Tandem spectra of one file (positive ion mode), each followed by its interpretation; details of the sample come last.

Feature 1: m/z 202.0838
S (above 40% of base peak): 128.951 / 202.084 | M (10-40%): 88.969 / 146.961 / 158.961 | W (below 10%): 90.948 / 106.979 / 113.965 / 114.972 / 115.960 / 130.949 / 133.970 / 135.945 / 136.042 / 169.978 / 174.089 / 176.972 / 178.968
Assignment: Reads as inorganic or metal-containing ion. RT = 4.8 min

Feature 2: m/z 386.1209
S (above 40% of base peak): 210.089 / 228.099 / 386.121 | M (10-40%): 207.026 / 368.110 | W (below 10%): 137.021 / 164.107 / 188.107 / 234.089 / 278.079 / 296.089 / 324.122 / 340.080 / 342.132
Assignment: C18H21NNaO7+; most likely C18H21NO7 as [M+Na]+. No structure assigned. RT = 5.1 min.
Assigned peaks: m/z 207.026 C8H8NaO5+; m/z 210.089 C12H13NNaO+; m/z 228.099 C12H15NNaO2+; m/z 324.122 C17H19NNaO4+ (CH2O3 lost); m/z 340.080 C16H15NNaO6+ (C2H6O lost); m/z 342.132 C17H21NNaO5+ (CO2 lost); m/z 368.110 C18H19NNaO6+ (H2O lost); m/z 386.121 precursor

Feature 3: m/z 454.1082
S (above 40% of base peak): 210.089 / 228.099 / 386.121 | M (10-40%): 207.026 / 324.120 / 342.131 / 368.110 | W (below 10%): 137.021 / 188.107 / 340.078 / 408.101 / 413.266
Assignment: Ranked ion formulas (unconfirmed): C14H26NNaO12P+ (90% of fragment height). If right, neutral C14H26NO12P, [M+Na]+. Under C14H26NNaO12P+: fragments: 386.121 C13H25NO10P+, 368.110 C13H23NO9P+, 342.131 C12H25NO8P+, 324.120 C12H23NO7P+. RT = 5.1 min

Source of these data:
Mass spectrometer: Q Exactive
Preparation in this study: PPL solid-phase extracts of seawater, native spray infusion with iron addition, Q Exactive mass spectrometer.
Run details: method: native spray with iron addition, Q Exactive; run type: pooled QC
Data set: CCE 2017 Functional Metabolomics (Native Spray - Iron Addition)
Tags: DOM, Ocean, Siderophores
MassIVE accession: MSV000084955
